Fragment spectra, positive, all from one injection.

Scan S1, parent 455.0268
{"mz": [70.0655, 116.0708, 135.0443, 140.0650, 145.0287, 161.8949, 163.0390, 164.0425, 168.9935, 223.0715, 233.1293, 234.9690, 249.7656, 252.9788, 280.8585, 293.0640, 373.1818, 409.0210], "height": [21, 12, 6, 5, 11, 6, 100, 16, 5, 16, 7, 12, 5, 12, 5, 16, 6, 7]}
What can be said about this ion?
By mass alone: 116.0708 C5H10NO2+, 70.0655 C4H8N+. No confident formula. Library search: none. It comes off at 63 s.

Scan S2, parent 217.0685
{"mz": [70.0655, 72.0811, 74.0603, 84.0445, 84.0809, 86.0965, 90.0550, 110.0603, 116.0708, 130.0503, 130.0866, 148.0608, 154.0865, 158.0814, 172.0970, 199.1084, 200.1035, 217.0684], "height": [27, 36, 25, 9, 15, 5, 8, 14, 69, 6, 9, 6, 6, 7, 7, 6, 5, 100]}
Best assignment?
By mass alone: 148.0608 C5H10NO4+, 110.0603 C6H8NO+, 84.0445 C4H6NO+, 74.0603 C3H8NO+, 70.0655 C4H8N+. No confident formula. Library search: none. It comes off at 16 s.

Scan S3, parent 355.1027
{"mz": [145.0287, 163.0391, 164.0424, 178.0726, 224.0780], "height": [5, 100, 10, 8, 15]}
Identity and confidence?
Tentatively Chlorogenic Acid, O=C(C=Cc1ccc(O)c(O)c1)OC1CC(O)(C(=O)O)CC(O)C1O (C16H18O9, [M+H]+). Class: Cinnamic acids and derivatives. It comes off at 44 s.
Peaks: 145.0287 C9H5O2+ | 163.0391 C9H7O3+
Candidates for C16H18O9 [M+H]+, with the chance of each: 56% Chlorogenic Acid, O=C(C=Cc1ccc(O)c(O)c1)OC1CC(O)(C(=O)O)CC(O)C1O | 4% Cryptochlorogenic acid, O=C(C=Cc1ccc(O)c(O)c1)OC1C(O)CC(O)(C(=O)O)CC1O | 40% none of these

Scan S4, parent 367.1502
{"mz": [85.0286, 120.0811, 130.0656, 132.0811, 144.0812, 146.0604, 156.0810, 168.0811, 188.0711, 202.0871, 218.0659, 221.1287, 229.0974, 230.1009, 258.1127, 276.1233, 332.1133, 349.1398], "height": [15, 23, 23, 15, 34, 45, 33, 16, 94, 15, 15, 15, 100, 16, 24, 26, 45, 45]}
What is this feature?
Likely 1-beta-D-Glucopyranosyl-L-tryptophan, NC(Cc1cn(C2OC(CO)C(O)C(O)C2O)c2ccccc12)C(=O)O or a close isomer (C17H22N2O7, [M+H]+). It comes off at 52 s.
Peaks: 85.0286 C4H5O2+ | 120.0811 C8H10N+ | 130.0656 C9H8N+ | 132.0811 C9H10N+ | 144.0812 C10H10N+ | 146.0604 C9H8NO+ | 156.0810 C11H10N+ | 168.0811 C12H10N+ | 188.0711 C11H10NO2+ | 202.0871 C12H12NO2+ | 218.0659 C8H12NO6+ | 221.1287 C12H17N2O2+ | 229.0974 C13H13N2O2+ | 258.1127 C15H16NO3+ | 276.1233 C15H18NO4+ | 332.1133 C17H18NO6+ | 349.1398 C17H21N2O6+
Candidates for C17H22N2O7 [M+H]+, with the chance of each: 30% Tryptophan 2-C-mannoside, NC(Cc1c(C2OC(CO)C(O)C(O)C2O)[nH]c2ccccc12)C(=O)O | 22% 1-beta-D-Glucopyranosyl-L-tryptophan, NC(Cc1cn(C2OC(CO)C(O)C(O)C2O)c2ccccc12)C(=O)O | 3% O=C(O)C1Cc2c([nH]c3ccccc23)C(C(O)C(O)C(O)C(O)CO)N1 | 45% none of these

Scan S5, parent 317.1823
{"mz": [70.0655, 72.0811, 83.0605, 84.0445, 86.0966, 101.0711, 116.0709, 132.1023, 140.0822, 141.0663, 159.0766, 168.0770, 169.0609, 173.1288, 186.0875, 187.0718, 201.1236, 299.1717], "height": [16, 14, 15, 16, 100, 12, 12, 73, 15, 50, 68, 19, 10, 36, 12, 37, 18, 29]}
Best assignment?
Tentatively Gln-Gly-Leu, CC(C)CC(NC(=O)CNC(=O)C(N)CCC(N)=O)C(=O)O or a related isomer (C13H24N4O5, [M+H]+). It comes off at 53 s.
Peaks: 70.0655 C4H8N+ | 72.0811 C4H10N+ | 83.0605 C4H7N2+ | 84.0445 C4H6NO+ | 86.0966 C5H12N+ | 101.0711 C4H9N2O+ | 116.0709 C5H10NO2+ | 132.1023 C6H14NO2+ | 140.0822 C6H10N3O+ | 141.0663 C6H9N2O2+ | 159.0766 C6H11N2O3+ | 168.0770 C7H10N3O2+ | 169.0609 C7H9N2O3+ | 173.1288 C8H17N2O2+ | 186.0875 C7H12N3O3+ | 187.0718 C7H11N2O4+ | 201.1236 C9H17N2O3+ | 299.1717 C13H23N4O4+
Candidates for C13H24N4O5 [M+H]+, with the chance of each: 23% Gln-Gly-Leu, CC(C)CC(NC(=O)CNC(=O)C(N)CCC(N)=O)C(=O)O | 77% none of these

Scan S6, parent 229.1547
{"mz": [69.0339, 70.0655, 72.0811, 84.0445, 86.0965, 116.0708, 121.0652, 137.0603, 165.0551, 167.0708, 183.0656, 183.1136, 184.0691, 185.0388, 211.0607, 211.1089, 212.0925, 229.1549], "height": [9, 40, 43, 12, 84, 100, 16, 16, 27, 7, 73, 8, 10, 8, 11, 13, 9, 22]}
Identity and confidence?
Ion C11H21N2O3+, likely [M+H]+ of C11H20N2O3; structure open. Class: Carboxylic acids and derivatives. It comes off at 88 s.
Peaks: 69.0339 C4H5O+ | 70.0655 C4H8N+ | 72.0811 C4H10N+ | 84.0445 C4H6NO+ | 86.0965 C5H12N+ | 116.0708 C5H10NO2+ | 121.0652 C8H9O+ | 137.0603 C8H9O2+ | 183.1136 C9H15N2O2+ | 229.1549 C11H21N2O3+ precursor
Candidates for C11H20N2O3 [M+H]+, with the chance of each: 20% Leucylproline, CC(C)CC(N)C(=O)N1CCCC1C(=O)O | 4% H-Ile-Pro-OH, CCC(C)C(N)C(=O)N1CCCC1C(=O)O | 76% none of these

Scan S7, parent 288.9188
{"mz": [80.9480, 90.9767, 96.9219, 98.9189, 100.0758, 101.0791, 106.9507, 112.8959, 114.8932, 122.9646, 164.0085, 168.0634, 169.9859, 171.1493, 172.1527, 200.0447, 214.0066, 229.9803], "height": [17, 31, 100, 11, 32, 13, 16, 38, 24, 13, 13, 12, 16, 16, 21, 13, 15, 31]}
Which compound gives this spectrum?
Likely inorganic or metal-containing ion. This scan alone may not settle the call. It comes off at 14 s.

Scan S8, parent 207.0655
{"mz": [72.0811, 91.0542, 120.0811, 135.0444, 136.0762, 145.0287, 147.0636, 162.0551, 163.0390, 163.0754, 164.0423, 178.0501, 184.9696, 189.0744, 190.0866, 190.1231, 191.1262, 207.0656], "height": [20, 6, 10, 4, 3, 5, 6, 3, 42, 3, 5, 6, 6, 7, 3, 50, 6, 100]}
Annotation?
By mass alone: 91.0542 C7H7+, 72.0811 C4H10N+. No confident formula. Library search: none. It comes off at 75 s.

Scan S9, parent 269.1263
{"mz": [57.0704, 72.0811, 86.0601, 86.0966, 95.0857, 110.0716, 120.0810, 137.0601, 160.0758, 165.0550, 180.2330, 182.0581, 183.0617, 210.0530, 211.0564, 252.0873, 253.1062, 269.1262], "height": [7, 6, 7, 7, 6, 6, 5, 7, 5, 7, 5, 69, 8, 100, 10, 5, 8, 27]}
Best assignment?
Ion C14H18N2NaO2+, likely [M+Na]+ of C14H18N2O2; structure open. It comes off at 91 s.
Peaks: 57.0704 C4H9+ | 72.0811 C4H10N+ | 86.0601 C4H8NO+ | 86.0966 C5H12N+ | 95.0857 C7H11+ | 120.0810 C8H10N+ | 137.0601 C8H9O2+ | 160.0758 C10H10NO+ | 182.0581 C10H9NNaO+ | 210.0530 C11H9NNaO2+ | 269.1262 C14H18N2NaO2+ precursor

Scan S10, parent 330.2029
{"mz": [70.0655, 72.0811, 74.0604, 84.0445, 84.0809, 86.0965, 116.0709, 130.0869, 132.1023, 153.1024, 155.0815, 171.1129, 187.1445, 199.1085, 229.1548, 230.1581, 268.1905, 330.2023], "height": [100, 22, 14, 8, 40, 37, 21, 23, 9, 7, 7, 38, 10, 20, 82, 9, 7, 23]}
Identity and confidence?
Ion C15H28N3O5+, likely [M+H]+ of C15H27N3O5; structure open. Class: Carboxylic acids and derivatives. It comes off at 81 s.
Peaks: 70.0655 C4H8N+ | 72.0811 C4H10N+ | 74.0604 C3H8NO+ | 84.0445 C4H6NO+ | 84.0809 C5H10N+ | 86.0965 C5H12N+ | 116.0709 C5H10NO2+ | 130.0869 C6H12NO2+ | 132.1023 C6H14NO2+ | 153.1024 C8H13N2O+ | 155.0815 C7H11N2O2+ | 171.1129 C8H15N2O2+ | 187.1445 C9H19N2O2+ | 199.1085 C9H15N2O3+ | 229.1548 C11H21N2O3+ | 330.2023 C15H28N3O5+ precursor
Candidates for C15H27N3O5 [M+H]+, with the chance of each: 27% Thr-Pro-Ile, CCC(C)C(NC(=O)C1CCCN1C(=O)C(N)C(C)O)C(=O)O | 15% Thr-Pro-Leu, CC(C)CC(NC(=O)C1CCCN1C(=O)C(N)C(C)O)C(=O)O | 58% none of these

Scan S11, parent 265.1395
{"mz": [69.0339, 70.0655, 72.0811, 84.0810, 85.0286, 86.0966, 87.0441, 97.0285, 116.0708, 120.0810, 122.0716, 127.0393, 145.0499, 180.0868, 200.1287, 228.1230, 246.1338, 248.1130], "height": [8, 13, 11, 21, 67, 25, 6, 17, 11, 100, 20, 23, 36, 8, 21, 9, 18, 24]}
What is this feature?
Best ion formula, uncertain: C10H21N2O6+. This ion alone may not settle the call. It comes off at 27 s.
Peaks: 69.0339 C4H5O+ | 70.0655 C4H8N+ | 72.0811 C4H10N+ | 84.0810 C5H10N+ | 85.0286 C4H5O2+ | 86.0966 C5H12N+ | 87.0441 C4H7O2+ | 97.0285 C5H5O2+ | 116.0708 C5H10NO2+ | 120.0810 C8H10N+ | 127.0393 C6H7O3+ | 145.0499 C6H9O4+ | 180.0868 C6H14NO5+ | 248.1130 C10H18NO6+

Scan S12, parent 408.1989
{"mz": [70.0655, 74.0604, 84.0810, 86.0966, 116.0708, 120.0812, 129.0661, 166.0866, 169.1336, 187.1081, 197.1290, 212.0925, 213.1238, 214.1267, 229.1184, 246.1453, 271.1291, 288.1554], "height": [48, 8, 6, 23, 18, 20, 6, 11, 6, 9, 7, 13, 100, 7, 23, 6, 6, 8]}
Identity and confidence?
Ion C16H30N3O9+, likely [M+H]+ of C16H29N3O9; structure open. This scan alone may not settle the call. It comes off at 50 s.
Peaks: 70.0655 C4H8N+ | 74.0604 C3H8NO+ | 84.0810 C5H10N+ | 86.0966 C5H12N+ | 116.0708 C5H10NO2+ | 120.0812 C8H10N+ | 129.0661 C5H9N2O2+ | 166.0866 C9H12NO2+ | 169.1336 C9H17N2O+ | 187.1081 C8H15N2O3+ | 197.1290 C10H17N2O2+ | 212.0925 C10H14NO4+ | 213.1238 C10H17N2O3+ | 229.1184 C10H17N2O4+ | 246.1453 C10H20N3O4+ | 271.1291 C12H19N2O5+ | 288.1554 C12H22N3O5+

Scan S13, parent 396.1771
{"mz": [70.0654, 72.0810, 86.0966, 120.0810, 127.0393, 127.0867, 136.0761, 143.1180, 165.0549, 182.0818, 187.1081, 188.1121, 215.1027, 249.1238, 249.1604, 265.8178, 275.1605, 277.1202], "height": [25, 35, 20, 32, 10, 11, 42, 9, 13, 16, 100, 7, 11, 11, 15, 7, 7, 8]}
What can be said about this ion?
Tentatively Asp-Val-Tyr, CC(C)C(NC(=O)C(N)CC(=O)O)C(=O)NC(Cc1ccc(O)cc1)C(=O)O or a related isomer (C18H25N3O7, [M+H]+). Class: Polypeptides. It comes off at 74 s.
Peaks: 70.0654 C4H8N+ | 72.0810 C4H10N+ | 86.0966 C5H12N+ | 120.0810 C8H10N+ | 127.0393 C6H7O3+ | 127.0867 C6H11N2O+ | 136.0761 C8H10NO+ | 143.1180 C7H15N2O+ | 165.0549 C9H9O3+ | 182.0818 C9H12NO3+ | 187.1081 C8H15N2O3+ | 215.1027 C9H15N2O4+ | 249.1238 C13H17N2O3+ | 249.1604 C14H21N2O2+ | 275.1605 C12H23N2O5+
Candidates for C18H25N3O7 [M+H]+, with the chance of each: 56% Asp-Val-Tyr, CC(C)C(NC(=O)C(N)CC(=O)O)C(=O)NC(Cc1ccc(O)cc1)C(=O)O | 6% Val-Asp-Tyr, CC(C)C(N)C(=O)NC(CC(=O)O)C(=O)NC(Cc1ccc(O)cc1)C(=O)O | 38% none of these

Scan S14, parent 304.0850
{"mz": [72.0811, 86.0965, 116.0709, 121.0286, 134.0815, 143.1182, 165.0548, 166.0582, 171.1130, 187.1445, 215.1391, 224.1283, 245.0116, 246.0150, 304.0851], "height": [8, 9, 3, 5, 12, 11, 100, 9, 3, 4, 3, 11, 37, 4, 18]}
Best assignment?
Ion C12H18NO6S+, likely [M]+ of C12H18NO6S; structure open. It comes off at 37 s.
Peaks: 72.0811 C4H10N+ | 86.0965 C5H12N+ | 121.0286 C7H5O2+ | 134.0815 C5H12NO3+ | 165.0548 C9H9O3+ | 224.1283 C12H18NO3+ | 245.0116 C9H9O6S+ | 304.0851 C12H18NO6S+ precursor
Candidates for C12H18NO6S [M]+, with the chance of each: 7% C[N+](C)(C)CCOC(=O)c1ccc(OS(=O)(=O)O)cc1 (in silico) | 5% C[N+](C)(C)CCOC(=O)c1cccc(OS(=O)(=O)O)c1 (in silico) | 88% none of these

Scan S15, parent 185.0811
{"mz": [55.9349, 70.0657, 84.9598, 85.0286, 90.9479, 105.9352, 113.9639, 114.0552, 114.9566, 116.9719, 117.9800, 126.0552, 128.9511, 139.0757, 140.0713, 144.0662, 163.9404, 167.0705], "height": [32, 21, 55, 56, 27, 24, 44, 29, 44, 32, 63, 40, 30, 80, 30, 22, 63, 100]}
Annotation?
Precursor loses H2O to 167.0705, CH2O2 to 139.0757. By mass alone: 144.0662 C6H10NO3+, 140.0713 C7H10NO2+, 139.0757 C8H11O2+, 126.0552 C6H8NO2+, 114.0552 C5H8NO2+, 85.0286 C4H5O2+. No confident formula. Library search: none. It comes off at 69 s.

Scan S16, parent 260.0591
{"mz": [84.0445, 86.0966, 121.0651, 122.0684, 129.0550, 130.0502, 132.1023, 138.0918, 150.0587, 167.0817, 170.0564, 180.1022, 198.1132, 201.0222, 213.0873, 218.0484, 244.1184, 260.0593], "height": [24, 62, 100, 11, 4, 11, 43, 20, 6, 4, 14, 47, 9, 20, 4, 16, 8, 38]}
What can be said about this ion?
[M+H]+ of C10H13NO5S, probably [4-(2-acetamidoethyl)phenyl] hydrogen sulfate, CC(=O)NCCc1ccc(OS(=O)(=O)O)cc1. Class: Organic sulfuric acids and derivatives. It comes off at 67 s.
Peaks: 84.0445 C4H6NO+ | 121.0651 C8H9O+ | 130.0502 C5H8NO3+ | 138.0918 C8H12NO+ | 180.1022 C10H14NO2+ (*Oc1ccc(CCNC(C)=O)cc1) | 201.0222 C8H9O4S+ (*CCc1ccc(OS(=O)(=O)O)cc1) | 218.0484 C8H12NO4S+ | 260.0593 C10H14NO5S+ precursor
Candidates for C10H13NO5S [M+H]+, with the chance of each: 71% [4-(2-acetamidoethyl)phenyl] hydrogen sulfate, CC(=O)NCCc1ccc(OS(=O)(=O)O)cc1 | 29% none of these

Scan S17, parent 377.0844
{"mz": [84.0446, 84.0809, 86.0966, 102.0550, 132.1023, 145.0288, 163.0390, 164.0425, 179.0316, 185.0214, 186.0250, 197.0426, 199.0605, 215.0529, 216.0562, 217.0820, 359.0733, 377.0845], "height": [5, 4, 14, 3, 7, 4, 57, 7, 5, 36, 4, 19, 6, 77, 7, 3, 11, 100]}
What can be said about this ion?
Precursor loses H2O to 359.0733. By mass alone: 132.1023 C6H14NO2+, 86.0966 C5H12N+, 84.0809 C5H10N+, 84.0446 C4H6NO+. No confident formula. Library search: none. It comes off at 60 s.

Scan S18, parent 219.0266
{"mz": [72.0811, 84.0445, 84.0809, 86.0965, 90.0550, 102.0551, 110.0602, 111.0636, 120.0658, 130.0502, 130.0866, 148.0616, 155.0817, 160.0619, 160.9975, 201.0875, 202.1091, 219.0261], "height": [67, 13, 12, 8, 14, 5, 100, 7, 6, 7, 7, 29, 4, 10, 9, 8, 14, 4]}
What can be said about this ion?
By mass alone: 130.0502 C5H8NO3+, 102.0551 C4H8NO2+, 90.0550 C3H8NO2+, 84.0445 C4H6NO+. No confident formula. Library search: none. It comes off at 15 s.

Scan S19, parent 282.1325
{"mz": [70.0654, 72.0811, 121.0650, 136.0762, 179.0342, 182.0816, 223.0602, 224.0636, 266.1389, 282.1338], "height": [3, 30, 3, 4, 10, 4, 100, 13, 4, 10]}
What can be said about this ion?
Best ion formula, uncertain: C14H20NO5+. It comes off at 34 s.
Peaks: 72.0811 C4H10N+ | 179.0342 C9H7O4+ | 182.0816 C9H12NO3+ | 223.0602 C11H11O5+ | 282.1338 C14H20NO5+ precursor

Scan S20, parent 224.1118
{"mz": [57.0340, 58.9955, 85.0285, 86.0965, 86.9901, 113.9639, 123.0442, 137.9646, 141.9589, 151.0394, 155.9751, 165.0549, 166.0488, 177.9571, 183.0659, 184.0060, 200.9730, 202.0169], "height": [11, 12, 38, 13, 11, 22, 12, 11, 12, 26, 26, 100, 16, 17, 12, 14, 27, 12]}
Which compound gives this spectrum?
By mass alone: 86.0965 C5H12N+, 57.0340 C3H5O+. No confident formula. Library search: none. It comes off at 71 s.

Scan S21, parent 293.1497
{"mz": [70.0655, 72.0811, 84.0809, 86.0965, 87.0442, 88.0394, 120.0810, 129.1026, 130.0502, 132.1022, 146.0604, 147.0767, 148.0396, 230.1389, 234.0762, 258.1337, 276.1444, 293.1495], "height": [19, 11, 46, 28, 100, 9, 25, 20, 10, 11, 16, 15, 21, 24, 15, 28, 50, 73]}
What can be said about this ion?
Best ion formula, uncertain: C15H21N2O4+. This ion alone may not settle the call. It comes off at 26 s.
Peaks: 70.0655 C4H8N+ | 72.0811 C4H10N+ | 84.0809 C5H10N+ | 86.0965 C5H12N+ | 87.0442 C4H7O2+ | 88.0394 C3H6NO2+ | 120.0810 C8H10N+ | 129.1026 C6H13N2O+ | 130.0502 C5H8NO3+ | 132.1022 C6H14NO2+ | 146.0604 C9H8NO+ | 147.0767 C5H11N2O3+ | 148.0396 C8H6NO2+ | 234.0762 C12H12NO4+ | 293.1495 C15H21N2O4+ precursor

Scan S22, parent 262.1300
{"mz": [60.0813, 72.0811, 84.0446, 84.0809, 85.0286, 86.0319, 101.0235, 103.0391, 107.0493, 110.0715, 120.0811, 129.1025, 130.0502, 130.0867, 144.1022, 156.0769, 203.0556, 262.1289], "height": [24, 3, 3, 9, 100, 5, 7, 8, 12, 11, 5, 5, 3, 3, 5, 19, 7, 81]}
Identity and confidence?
A weak lead: CAR 4:1;O2, C11H19NO6, [M+H]+. It comes off at 18 s.
Peaks: 60.0813 C3H10N+ | 84.0809 C5H10N+ | 85.0286 C4H5O2+ | 101.0235 C4H5O3+ | 103.0391 C4H7O3+ | 107.0493 C7H7O+ | 120.0811 C8H10N+ | 144.1022 C7H14NO2+ | 203.0556 C8H11O6+ | 262.1289 C11H20NO6+ precursor

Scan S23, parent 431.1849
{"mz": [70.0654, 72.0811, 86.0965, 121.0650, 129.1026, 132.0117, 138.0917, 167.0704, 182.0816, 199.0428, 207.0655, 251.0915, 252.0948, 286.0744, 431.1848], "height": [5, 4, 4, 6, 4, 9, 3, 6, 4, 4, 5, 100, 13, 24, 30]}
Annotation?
By mass alone: 121.0650 C8H9O+. Tentative formulas, best first: C19H31N2O7S+ 0.26. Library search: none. It comes off at 22 s.

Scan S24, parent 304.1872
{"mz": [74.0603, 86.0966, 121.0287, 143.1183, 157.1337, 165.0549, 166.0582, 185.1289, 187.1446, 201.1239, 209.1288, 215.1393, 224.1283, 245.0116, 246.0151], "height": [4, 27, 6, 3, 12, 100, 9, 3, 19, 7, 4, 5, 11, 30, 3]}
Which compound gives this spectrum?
Ion C13H26N3O5+, likely [M+H]+ of C13H25N3O5; structure open. This scan alone may not settle the call. It comes off at 33 s.
Peaks: 86.0966 C5H12N+ | 121.0287 C7H5O2+ | 157.1337 C8H17N2O+ | 165.0549 C9H9O3+ | 187.1446 C9H19N2O2+ | 201.1239 C9H17N2O3+ | 209.1288 C11H17N2O2+ | 215.1393 C10H19N2O3+ | 224.1283 C12H18NO3+

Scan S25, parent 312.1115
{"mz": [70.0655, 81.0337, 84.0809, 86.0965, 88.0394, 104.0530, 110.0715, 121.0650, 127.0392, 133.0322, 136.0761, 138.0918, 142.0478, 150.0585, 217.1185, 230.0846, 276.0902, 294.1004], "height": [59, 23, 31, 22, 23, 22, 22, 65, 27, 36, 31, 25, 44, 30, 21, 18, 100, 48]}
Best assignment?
Precursor loses H2O to 294.1004, 2 H2O to 276.0902, C6H10O5 to 150.0585. By mass alone: 138.0918 C8H12NO+, 136.0761 C8H10NO+, 127.0392 C6H7O3+, 121.0650 C8H9O+, 110.0715 C5H8N3+, 88.0394 C3H6NO2+, 86.0965 C5H12N+, 84.0809 C5H10N+, 81.0337 C5H5O+, 70.0655 C4H8N+. Tentative formulas, best first: C11H22NO7S+ 0.48. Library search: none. It comes off at 19 s.

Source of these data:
Species: Homo sapiens
MS platform: Q Exactive
Preparation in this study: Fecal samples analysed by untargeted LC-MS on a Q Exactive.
Material: feces
Clinical group: inflammatory bowel disease
Data set: IBD Stool Samples Metabolomics
Keywords: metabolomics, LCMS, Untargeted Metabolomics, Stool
